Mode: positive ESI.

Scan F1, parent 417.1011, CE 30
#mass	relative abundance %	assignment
199.0216	7	C6H8NaO6+
223.0757	5	C15H11O2+ (loss of H11NaO10)
241.0687	100	C9H14NaO6+ (loss of C6H8O6)
241.1050	5	C10H18NaO5+ (loss of C5H4O7)
288.9696	6
301.0739	8
417.1015	18	precursor
Best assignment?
Ion formula probably C15H22NaO12+. Estimated probability 0.69.

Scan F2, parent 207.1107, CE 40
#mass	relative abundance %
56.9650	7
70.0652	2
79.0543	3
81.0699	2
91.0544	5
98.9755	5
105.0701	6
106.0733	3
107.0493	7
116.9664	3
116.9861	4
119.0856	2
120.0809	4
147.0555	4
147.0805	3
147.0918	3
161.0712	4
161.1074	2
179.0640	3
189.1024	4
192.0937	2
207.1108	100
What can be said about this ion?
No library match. Formula: undetermined. By mass alone: 81.0699 C6H9+, 79.0543 C6H7+, 70.0652 C4H8N+. Commonly read as 70.0652 (proline immonium), though other structures fit.

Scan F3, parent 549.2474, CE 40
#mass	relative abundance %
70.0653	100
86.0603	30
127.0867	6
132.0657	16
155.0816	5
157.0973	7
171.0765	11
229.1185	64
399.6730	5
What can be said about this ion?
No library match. Formula: undetermined. By mass alone: 171.0765 C7H11N2O3+, 157.0973 C7H13N2O2+, 132.0657 C5H10NO3+, 127.0867 C6H11N2O+, 86.0603 C4H8NO+, 70.0653 C4H8N+. Commonly read as 70.0653 (proline immonium), though other structures fit.

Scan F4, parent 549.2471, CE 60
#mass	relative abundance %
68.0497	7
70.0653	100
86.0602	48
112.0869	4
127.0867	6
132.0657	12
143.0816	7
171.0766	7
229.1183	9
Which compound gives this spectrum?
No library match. Formula: undetermined. By mass alone: 171.0766 C7H11N2O3+, 143.0816 C6H11N2O2+, 132.0657 C5H10NO3+, 127.0867 C6H11N2O+, 86.0602 C4H8NO+, 70.0653 C4H8N+, 68.0497 C4H6N+. Commonly read as 70.0653 (proline immonium), though other structures fit.

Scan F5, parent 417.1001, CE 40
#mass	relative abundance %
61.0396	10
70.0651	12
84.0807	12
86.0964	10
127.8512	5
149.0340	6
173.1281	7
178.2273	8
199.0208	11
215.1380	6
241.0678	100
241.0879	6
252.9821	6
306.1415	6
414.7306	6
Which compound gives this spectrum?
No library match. Formula: undetermined. Mass differences fit C6H8O6 to 241.0678. By mass alone: 86.0964 C5H12N+, 84.0807 C5H10N+, 70.0651 C4H8N+.

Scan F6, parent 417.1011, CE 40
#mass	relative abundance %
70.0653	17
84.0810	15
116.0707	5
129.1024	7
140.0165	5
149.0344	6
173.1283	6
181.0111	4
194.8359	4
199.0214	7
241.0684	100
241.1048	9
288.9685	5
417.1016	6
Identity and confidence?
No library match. Formula: undetermined. Mass differences fit C6H8O6 to 241.0684. By mass alone: 173.1283 C8H17N2O2+, 149.0344 C7H5N2O2+, 129.1024 C6H13N2O+, 116.0707 C5H10NO2+, 84.0810 C5H10N+, 70.0653 C4H8N+. Commonly read as 70.0653 (proline immonium), though other structures fit.

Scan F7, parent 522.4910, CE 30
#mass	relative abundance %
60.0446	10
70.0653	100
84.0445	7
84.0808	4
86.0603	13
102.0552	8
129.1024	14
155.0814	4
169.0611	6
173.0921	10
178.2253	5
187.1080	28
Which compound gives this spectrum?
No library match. Formula: undetermined. By mass alone: 173.0921 C7H13N2O3+, 169.0611 C7H9N2O3+, 129.1024 C6H13N2O+, 102.0552 C4H8NO2+, 86.0603 C4H8NO+, 84.0445 C4H6NO+, 70.0653 C4H8N+, 60.0446 C2H6NO+. Commonly read as 70.0653 (proline immonium), though other structures fit.

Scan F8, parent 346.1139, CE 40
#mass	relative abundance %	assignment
84.0444	6	C4H6NO+
85.0287	31	C4H5O2+
86.0965	8	C5H12N+
95.0128	6	C5H3O2+
96.0809	7	C6H10N+
97.0287	7	C5H5O2+
107.0495	100	C7H7O+
113.0236	16	C5H5O3+
119.0018	7
124.0758	9	C7H10NO+
131.0339	10	C5H7O4+
141.0185	56	C6H5O4+
152.0708	44	C8H10NO2+ (loss of C6H10O7)
162.9845	6
163.0277	8
178.9796	16
180.0110	7
180.9947	13
196.9896	6
198.0215	9
221.9854	6
257.0956	12
Best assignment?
Likely formula C14H19NO9 ([M+H]+, ion C14H20NO9+). Likely class: Organooxygen compounds. Estimated probability 0.84.

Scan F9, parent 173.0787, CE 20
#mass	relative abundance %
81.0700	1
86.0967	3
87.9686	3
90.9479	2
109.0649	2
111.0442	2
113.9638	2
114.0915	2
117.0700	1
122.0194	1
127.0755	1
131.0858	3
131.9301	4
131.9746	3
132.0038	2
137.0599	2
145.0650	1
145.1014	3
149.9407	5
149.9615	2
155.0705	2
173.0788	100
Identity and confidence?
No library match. Formula: undetermined.

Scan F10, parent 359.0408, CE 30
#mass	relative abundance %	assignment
70.0652	4
121.0285	5	C7H5O2+
134.0602	12
165.0547	5	C9H9O3+ (loss of C3H7NaO6S)
181.0109	4
183.0088	100	C6H8NaO3S+ (loss of C6H8O6)
183.0651	6	C9H11O4+ (loss of C3H5NaO5S)
183.1006	4
183.1130	12
189.0871	11
199.0213	22	C6H8NaO6+ (loss of C6H8O3S)
208.0280	4
226.0011	5
226.0391	10
250.0194	6
292.0401	5
302.0350	4
359.0414	9	precursor
Which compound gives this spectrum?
Likely formula C12H16O9S ([M+Na]+, ion C12H16NaO9S+). Estimated probability 0.72.

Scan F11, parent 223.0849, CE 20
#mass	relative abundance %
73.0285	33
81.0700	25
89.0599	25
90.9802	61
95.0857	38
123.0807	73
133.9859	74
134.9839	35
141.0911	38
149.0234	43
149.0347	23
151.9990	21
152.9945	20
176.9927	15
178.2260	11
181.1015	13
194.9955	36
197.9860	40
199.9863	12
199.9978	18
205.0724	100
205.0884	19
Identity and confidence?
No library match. Formula: undetermined. By mass alone: 141.0911 C8H13O2+, 89.0599 C4H9O2+, 81.0700 C6H9+, 73.0285 C3H5O2+. Commonly read as 89.0599 (polyethylene glycol unit), though other structures fit.

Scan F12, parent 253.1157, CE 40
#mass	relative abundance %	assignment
60.0443	11	C2H6NO+ (loss of C8H12NNaO3)
120.0807	27	C8H10N+ (loss of C2H8NNaO4)
121.0282	13	C7H5O2+ (loss of C3H13N2NaO2)
124.0368	20	C4H7NNaO2+ (loss of C6H11NO2)
133.0757	10	C8H9N2+ (loss of C2H9NaO4)
151.0477	100	C5H8N2NaO2+ (loss of C5H10O2)
152.0318	43	C5H7NNaO3+ (loss of C5H11NO)
161.0709	52	C9H9N2O+ (loss of CH9NaO3)
162.0786	10
169.0583	23	C5H10N2NaO3+ (loss of C5H8O)
172.9720	11
175.0865	51	C10H11N2O+ (loss of H7NaO3)
180.0047	9
189.1019	14
197.0117	11
198.0151	26
205.0966	11
207.1205	11
217.0966	14
225.1079	13
227.0417	10
253.1165	10	precursor
Identity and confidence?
[M+Na]+ of C10H18N2O4; probably valerylglutamine, CCCCC(=O)NC(CCC(N)=O)C(=O)O or a near isomer. Likely class: Carboxylic acids and derivatives. A better scan would help confirm this. Estimated probability 0.75.
Ranked candidates for C10H18N2O4 [M+Na]+: valerylglutamine, CCCCC(=O)NC(CCC(N)=O)C(=O)O (0.15); isovalerylglutamine, CC(C)CC(=O)NC(CCC(N)=O)C(=O)O (0.04); not listed (0.81)

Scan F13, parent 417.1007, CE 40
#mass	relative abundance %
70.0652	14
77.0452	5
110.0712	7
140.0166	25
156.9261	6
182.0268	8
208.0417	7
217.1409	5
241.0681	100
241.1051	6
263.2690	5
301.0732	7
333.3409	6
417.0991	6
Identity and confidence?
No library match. Formula: undetermined. Mass differences fit C6H8O6 to 241.0681. By mass alone: 110.0712 C5H8N3+, 70.0652 C4H8N+.

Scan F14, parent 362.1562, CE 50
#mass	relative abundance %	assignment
70.0289	29	C3H4NO+
70.0651	12	C4H8N+
74.0236	12	C2H4NO2+
85.0284	6	C4H5O2+
86.0966	71	C5H12N+
87.0553	5	C3H7N2O+
88.0395	100	C3H6NO2+
110.0237	5	C5H4NO2+
111.0440	11	C6H7O2+
121.0285	45	C7H5O2+
132.1018	12	C6H14NO2+
134.0602	18	C8H8NO+
139.0501	7	C6H7N2O2+
141.1025	17	C7H13N2O+
168.0284	11
179.0014	5
185.0556	9	C7H9N2O4+ (loss of C7H15NO4)
186.0913	9	C12H12NO+ (loss of C2H12N2O7)
197.0118	13
208.0284	5
226.0389	9
239.0222	6
Identity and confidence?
Ion formula probably C14H24N3O8+. Estimated probability 0.53.
Ranked candidates for C14H23N3O8 [M+H]+: Asp-Asp-Ile, CCC(C)C(NC(=O)C(CC(=O)O)NC(=O)C(N)CC(=O)O)C(=O)O (0.19); Asp-Asp-Leu, CC(C)CC(NC(=O)C(CC(=O)O)NC(=O)C(N)CC(=O)O)C(=O)O (0.09); Asp-Leu-Asp, CC(C)CC(NC(=O)C(N)CC(=O)O)C(=O)NC(CC(=O)O)C(=O)O (0.06); Leu-Asp-Asp, CC(C)CC(N)C(=O)NC(CC(=O)O)C(=O)NC(CC(=O)O)C(=O)O (0.05); Asp-Ile-Asp, CCC(C)C(NC(=O)C(N)CC(=O)O)C(=O)NC(CC(=O)O)C(=O)O (0.04); not listed (0.57)

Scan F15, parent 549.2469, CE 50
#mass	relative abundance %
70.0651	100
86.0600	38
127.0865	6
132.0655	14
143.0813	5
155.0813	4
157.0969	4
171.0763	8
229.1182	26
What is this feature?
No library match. Formula: undetermined. By mass alone: 171.0763 C7H11N2O3+, 143.0813 C6H11N2O2+, 132.0655 C5H10NO3+, 127.0865 C6H11N2O+, 86.0600 C4H8NO+, 70.0651 C4H8N+. Commonly read as 70.0651 (proline immonium), though other structures fit.

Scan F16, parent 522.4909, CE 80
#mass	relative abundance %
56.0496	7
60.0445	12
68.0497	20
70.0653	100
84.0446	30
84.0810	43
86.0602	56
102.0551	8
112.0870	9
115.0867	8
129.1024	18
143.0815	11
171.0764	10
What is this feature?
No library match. Formula: undetermined. By mass alone: 171.0764 C7H11N2O3+, 143.0815 C6H11N2O2+, 129.1024 C6H13N2O+, 115.0867 C5H11N2O+, 112.0870 C5H10N3+, 102.0551 C4H8NO2+, 86.0602 C4H8NO+, 84.0810 C5H10N+, 84.0446 C4H6NO+, 70.0653 C4H8N+, 68.0497 C4H6N+, 60.0445 C2H6NO+, 56.0496 C3H6N+. Commonly read as 84.0810 (lysine or pipecolate immonium), 84.0446 (glutamate or glutamine fragment), 70.0653 (proline immonium), though other structures fit.

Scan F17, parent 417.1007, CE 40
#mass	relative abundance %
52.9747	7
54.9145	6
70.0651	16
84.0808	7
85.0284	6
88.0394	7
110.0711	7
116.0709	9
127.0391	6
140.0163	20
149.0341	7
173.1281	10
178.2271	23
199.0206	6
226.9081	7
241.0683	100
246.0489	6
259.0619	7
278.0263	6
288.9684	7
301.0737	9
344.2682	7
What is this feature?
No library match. Formula: undetermined. Mass differences fit C6H8O6 to 241.0683. By mass alone: 127.0391 C6H7O3+, 116.0709 C5H10NO2+, 110.0711 C5H8N3+, 88.0394 C3H6NO2+, 85.0284 C4H5O2+, 84.0808 C5H10N+, 70.0651 C4H8N+. Commonly read as 70.0651 (proline immonium), though other structures fit.

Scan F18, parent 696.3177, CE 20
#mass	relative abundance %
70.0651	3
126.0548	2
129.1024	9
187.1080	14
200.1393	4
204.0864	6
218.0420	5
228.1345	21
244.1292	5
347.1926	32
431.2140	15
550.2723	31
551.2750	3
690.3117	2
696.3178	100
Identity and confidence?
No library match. Formula: undetermined. By mass alone: 129.1024 C6H13N2O+, 70.0651 C4H8N+.

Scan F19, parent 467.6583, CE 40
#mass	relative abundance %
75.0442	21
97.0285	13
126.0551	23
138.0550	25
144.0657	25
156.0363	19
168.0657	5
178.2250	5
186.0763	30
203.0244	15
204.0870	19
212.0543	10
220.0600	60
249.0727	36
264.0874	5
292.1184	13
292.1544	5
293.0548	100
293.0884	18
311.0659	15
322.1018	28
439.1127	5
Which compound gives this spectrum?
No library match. Formula: undetermined. By mass alone: 144.0657 C6H10NO3+, 138.0550 C7H8NO2+, 126.0551 C6H8NO2+, 97.0285 C5H5O2+, 75.0442 C3H7O2+.

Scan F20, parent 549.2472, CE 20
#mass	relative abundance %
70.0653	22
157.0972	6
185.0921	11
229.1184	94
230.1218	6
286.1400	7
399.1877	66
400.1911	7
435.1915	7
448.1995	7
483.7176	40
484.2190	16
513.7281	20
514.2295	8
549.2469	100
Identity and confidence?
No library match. Formula: undetermined. By mass alone: 157.0972 C7H13N2O2+, 70.0653 C4H8N+. Commonly read as 70.0653 (proline immonium), though other structures fit.

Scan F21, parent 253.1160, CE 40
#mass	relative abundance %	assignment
55.0542	9	C4H7+ (loss of C6H11N2NaO4)
56.9648	16
70.0651	9	C4H8N+ (loss of C6H10NNaO4)
84.0807	18	C5H10N+ (loss of C5H8NNaO4)
96.0807	10	C6H10N+ (loss of C4H8NNaO4)
111.0439	9	C6H7O2+ (loss of C4H11N2NaO2)
120.0807	19	C8H10N+ (loss of C2H8NNaO4)
121.0284	17	C7H5O2+ (loss of C3H13N2NaO2)
123.0528	12	C4H8N2NaO+ (loss of C6H10O3)
124.0368	17	C4H7NNaO2+ (loss of C6H11NO2)
124.0757	9	C7H10NO+ (loss of C3H8NNaO3)
151.0479	100	C5H8N2NaO2+ (loss of C5H10O2)
152.0320	50	C5H7NNaO3+ (loss of C5H11NO)
169.0587	20	C5H10N2NaO3+ (loss of C5H8O)
172.9723	11
180.0049	15
197.0118	17
198.0156	42
216.0259	18
225.0035	9
225.1085	42
227.0421	16
Annotation?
[M+Na]+ of C10H18N2O4; probably valerylglutamine, CCCCC(=O)NC(CCC(N)=O)C(=O)O or a near isomer. Likely class: Carboxylic acids and derivatives. Estimated probability 0.80.
Ranked candidates for C10H18N2O4 [M+Na]+: valerylglutamine, CCCCC(=O)NC(CCC(N)=O)C(=O)O (0.16); isovalerylglutamine, CC(C)CC(=O)NC(CCC(N)=O)C(=O)O (0.04); not listed (0.80)

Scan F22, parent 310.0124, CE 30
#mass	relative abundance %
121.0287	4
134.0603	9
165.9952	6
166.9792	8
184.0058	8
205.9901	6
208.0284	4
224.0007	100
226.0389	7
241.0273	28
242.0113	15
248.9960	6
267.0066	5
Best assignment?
Likely metal adduct ion. Estimated probability 0.57.

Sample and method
Organism listed for the study: Homo sapiens
Study: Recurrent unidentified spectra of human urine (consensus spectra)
